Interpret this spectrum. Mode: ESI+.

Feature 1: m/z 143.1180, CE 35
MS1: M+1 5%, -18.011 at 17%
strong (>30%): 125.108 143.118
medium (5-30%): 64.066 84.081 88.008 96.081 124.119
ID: C7H15N2O+; most likely C7H14N2O as [M+H]+. No structure assigned. Elutes at 1281 s.
Peak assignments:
- 84.081: C5H10N+ (loss of C2H5NO)
- 96.081: C6H10N+ (loss of CH5NO)
- 125.108: C7H13N2+ (loss of H2O)
- 143.118: C7H15N2O+ precursor

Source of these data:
Sample origin: Vibrio cholerae
Instrument: Thermo Fusion Orbitrap
Study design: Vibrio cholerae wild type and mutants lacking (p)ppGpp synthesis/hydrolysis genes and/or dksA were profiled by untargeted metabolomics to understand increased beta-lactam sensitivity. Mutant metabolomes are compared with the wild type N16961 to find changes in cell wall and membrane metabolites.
Strain: N16961 background
Method: hilic pos
Material: bacterial cells
Study: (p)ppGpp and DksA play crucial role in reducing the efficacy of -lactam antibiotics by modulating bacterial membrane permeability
